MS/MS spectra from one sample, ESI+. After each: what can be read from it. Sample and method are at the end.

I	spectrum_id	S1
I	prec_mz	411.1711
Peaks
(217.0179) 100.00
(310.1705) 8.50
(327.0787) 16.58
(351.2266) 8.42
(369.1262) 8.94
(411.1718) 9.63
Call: Best ion formula, uncertain: C24H28O4P+. Much of the strong signal is not assigned to this ion. tR 2.3 min.

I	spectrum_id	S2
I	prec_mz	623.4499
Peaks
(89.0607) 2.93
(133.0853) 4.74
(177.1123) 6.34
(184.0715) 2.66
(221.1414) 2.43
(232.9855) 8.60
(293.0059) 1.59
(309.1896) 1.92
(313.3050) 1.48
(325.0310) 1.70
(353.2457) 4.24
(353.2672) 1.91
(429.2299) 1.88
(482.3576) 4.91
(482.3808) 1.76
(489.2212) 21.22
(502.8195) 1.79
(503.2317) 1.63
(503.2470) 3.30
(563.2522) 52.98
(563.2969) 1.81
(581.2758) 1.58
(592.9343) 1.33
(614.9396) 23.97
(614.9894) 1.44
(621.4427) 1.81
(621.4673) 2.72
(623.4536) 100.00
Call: Best ion formula, uncertain: C36H63O8+. tR 2.8 min.

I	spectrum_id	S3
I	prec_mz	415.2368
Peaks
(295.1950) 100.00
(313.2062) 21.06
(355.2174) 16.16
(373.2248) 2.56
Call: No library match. Formula candidates: C19H35N4O4S+ (score 0.09, explains 89%). Mass differences fit C2H4O2 to 355.2174. tR 2.3 min.

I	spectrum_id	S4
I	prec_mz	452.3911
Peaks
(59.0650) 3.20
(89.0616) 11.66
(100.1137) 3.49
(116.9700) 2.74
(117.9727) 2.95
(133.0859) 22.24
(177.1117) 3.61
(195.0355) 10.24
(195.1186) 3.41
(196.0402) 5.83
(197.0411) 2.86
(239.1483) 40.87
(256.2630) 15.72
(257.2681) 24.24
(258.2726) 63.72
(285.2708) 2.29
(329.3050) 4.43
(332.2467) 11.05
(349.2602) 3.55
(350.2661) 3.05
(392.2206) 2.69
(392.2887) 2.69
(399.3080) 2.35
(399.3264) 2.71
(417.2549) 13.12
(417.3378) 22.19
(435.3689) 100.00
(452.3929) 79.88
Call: Best ion formula, uncertain: C24H54NO6+. A better scan would help confirm this. tR 2.8 min.

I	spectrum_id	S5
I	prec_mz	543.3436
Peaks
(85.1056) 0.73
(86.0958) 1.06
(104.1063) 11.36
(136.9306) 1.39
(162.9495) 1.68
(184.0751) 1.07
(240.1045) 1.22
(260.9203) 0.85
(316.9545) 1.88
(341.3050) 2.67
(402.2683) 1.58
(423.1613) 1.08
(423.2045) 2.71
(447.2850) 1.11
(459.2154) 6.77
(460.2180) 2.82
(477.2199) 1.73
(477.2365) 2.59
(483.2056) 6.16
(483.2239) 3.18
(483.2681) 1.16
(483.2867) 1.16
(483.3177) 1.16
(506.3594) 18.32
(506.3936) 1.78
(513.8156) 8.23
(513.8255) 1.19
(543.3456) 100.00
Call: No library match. No confident formula. Small ions: 104.1063 C5H14NO+, 86.0958 C5H12N+. tR 2.5 min.

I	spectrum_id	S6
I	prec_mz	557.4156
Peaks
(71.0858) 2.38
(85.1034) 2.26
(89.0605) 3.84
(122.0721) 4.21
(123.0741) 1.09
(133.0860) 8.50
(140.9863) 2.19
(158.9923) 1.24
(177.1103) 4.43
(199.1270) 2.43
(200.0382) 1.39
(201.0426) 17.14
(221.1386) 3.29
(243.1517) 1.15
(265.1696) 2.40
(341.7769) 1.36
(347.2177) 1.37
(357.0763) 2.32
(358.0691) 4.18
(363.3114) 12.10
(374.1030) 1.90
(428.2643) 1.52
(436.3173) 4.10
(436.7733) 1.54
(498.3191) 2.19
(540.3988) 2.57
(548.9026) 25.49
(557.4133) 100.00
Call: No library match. No confident formula. Small ions: 89.0605 C4H9O2+, 71.0858 C5H11+. tR 2.9 min.

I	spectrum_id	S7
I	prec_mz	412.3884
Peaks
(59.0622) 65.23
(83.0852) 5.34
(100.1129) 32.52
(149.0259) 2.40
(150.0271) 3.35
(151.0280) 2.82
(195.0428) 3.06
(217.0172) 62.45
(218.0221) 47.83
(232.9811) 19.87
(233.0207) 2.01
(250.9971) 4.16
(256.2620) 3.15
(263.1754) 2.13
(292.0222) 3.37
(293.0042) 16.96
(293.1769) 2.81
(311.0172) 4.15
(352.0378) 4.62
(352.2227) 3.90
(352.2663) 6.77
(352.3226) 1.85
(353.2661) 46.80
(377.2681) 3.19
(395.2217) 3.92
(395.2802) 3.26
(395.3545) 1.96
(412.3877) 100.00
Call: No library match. No confident formula. Small ions: 100.1129 C6H14N+, 83.0852 C6H11+. tR 2.8 min.

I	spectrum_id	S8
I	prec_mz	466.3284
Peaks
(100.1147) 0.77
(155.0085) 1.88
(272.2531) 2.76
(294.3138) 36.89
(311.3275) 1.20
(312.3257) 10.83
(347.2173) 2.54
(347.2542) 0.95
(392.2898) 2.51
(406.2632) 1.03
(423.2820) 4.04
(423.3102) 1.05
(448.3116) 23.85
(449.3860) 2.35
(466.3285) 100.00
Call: Best ion formula, uncertain: C23H49NO6P+. This spectrum alone may not be enough to confirm it. tR 3.0 min.

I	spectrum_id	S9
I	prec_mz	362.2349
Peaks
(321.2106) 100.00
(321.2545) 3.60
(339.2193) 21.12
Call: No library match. Formula candidates: C18H36NO4S+ (score 0.41, explains 59%). tR 2.5 min.

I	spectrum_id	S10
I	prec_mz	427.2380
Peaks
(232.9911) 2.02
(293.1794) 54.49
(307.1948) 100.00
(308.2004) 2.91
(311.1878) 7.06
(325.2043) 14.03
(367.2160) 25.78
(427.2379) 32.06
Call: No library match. Formula candidates: C19H41O6P2+ (score 0.24, explains 96%). Mass differences fit C2H4O2 to 367.2160. tR 2.1 min.

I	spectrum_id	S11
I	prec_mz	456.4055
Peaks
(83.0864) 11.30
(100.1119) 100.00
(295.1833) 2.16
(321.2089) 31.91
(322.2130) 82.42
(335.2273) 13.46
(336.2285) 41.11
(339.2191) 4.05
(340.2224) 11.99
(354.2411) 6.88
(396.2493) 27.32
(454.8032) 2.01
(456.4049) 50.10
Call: Best ion formula, uncertain: C27H54NO4+. A better scan would help confirm this. tR 3.0 min.

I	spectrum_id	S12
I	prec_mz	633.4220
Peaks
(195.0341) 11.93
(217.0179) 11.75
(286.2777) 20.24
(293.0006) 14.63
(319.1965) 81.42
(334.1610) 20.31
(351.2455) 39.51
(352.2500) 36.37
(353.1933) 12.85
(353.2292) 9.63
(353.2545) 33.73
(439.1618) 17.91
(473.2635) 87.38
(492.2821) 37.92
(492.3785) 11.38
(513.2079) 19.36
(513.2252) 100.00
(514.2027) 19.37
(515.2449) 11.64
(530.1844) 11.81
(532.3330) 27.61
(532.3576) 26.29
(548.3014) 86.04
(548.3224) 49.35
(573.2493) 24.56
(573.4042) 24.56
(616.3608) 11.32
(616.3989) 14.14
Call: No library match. No confident formula. Mass differences fit NH3 to 616.3989, C2H4O2 to 573.4042. tR 2.0 min.

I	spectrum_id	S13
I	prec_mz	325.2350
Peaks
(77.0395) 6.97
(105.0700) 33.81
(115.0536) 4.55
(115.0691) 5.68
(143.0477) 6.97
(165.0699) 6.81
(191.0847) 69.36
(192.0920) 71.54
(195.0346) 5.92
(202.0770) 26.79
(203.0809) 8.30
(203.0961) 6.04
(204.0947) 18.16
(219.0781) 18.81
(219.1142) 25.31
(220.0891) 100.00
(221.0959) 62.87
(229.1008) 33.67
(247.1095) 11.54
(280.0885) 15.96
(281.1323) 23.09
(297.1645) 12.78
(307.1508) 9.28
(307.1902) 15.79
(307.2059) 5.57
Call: Best ion formula, uncertain: C17H34NaO4+. Another ion of the same compound would help confirm this. tR 2.0 min.

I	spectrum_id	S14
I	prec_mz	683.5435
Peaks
(353.2656) 100.00 <C19H38NaO4+>
(526.1841) 2.97
(581.2412) 3.33
(582.2448) 12.23
(638.3058) 19.91
(683.5442) 5.87 <C38H76NaO8+ precursor>
Call: Best ion formula, uncertain: C38H76NaO8+. tR 2.7 min.

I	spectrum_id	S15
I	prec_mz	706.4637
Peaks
(184.0727) 26.15 <C5H15NO4P+>
(265.2532) 1.37 <C18H33O+>
(313.2734) 3.47 <C19H37O3+>
(314.2813) 2.31
(315.2804) 1.82
(331.2877) 2.89 <C22H37NO+•>
(332.2955) 1.53 <C22H38NO+>
(333.2931) 2.95
(339.2971) 1.95
(340.2912) 1.03
(348.2268) 1.45
(348.3163) 1.74
(349.3048) 1.89
(350.2211) 1.16
(357.3006) 2.88 <C21H41O4+>
(358.3011) 3.47
(359.3042) 2.89
(374.3241) 1.50
(375.3292) 1.26
(376.3320) 1.69
(386.3169) 1.65
(398.2429) 1.30
(484.3028) 1.64 <C22H47NO8P+>
(594.2695) 4.59
(596.2573) 3.04
(596.2883) 2.13
(646.2490) 1.50
(706.4621) 100.00 <C36H69NO10P+ precursor>
Call: C36H69NO10P+; most likely C36H68NO10P as [M+H]+. No structure assigned. Class: Glycerophospholipids. tR 2.8 min.

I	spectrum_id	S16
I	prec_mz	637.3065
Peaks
(337.0227) 6.80
(393.0854) 7.39 <C15H23O8P2+>
(469.1177) 3.54 <C21H27O8P2+>
(525.1793) 20.01 <C25H35O8P2+>
(581.2421) 64.16 <C29H43O8P2+>
(637.3034) 100.00 <C33H51O8P2+ precursor>
Call: Best ion formula, uncertain: C33H51O8P2+. Another ion of the same compound would help confirm this. tR 2.7 min.

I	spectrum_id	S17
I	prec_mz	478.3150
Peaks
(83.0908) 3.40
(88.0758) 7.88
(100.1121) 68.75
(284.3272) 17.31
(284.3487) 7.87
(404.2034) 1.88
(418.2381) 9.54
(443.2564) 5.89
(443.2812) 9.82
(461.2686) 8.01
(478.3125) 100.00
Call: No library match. Formula candidates: C27H44NO6+ (score 0.17, explains 53%). Mass differences fit H2O + NH3 to 443.2812. Small ions: 100.1121 C6H14N+, 88.0758 C4H10NO+. tR 3.0 min.

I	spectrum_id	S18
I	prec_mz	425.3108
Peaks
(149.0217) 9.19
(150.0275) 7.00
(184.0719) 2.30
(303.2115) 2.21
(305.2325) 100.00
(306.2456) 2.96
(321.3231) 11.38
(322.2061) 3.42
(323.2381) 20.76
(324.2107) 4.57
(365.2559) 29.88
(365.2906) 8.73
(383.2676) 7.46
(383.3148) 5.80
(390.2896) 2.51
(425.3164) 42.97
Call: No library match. Formula candidates: C22H41N4O4+ (score 0.10, explains 66%). tR 2.5 min.

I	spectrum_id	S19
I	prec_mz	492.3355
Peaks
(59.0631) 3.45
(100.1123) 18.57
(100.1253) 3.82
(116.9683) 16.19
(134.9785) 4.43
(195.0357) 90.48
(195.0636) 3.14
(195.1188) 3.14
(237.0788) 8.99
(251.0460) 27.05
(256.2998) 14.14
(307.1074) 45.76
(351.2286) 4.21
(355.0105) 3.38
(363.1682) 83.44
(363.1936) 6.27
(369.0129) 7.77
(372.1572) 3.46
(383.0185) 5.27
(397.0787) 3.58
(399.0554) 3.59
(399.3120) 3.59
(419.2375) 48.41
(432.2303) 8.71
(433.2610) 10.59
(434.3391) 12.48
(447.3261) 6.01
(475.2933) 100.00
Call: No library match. No confident formula. Mass differences fit C3H9N to 433.2610. Small ions: 100.1123 C6H14N+. tR 2.2 min.

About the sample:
Organism: Homo sapiens
This injection: material: cultured liver cells; method: positive mode QTOF; strain: HepG2
Dataset: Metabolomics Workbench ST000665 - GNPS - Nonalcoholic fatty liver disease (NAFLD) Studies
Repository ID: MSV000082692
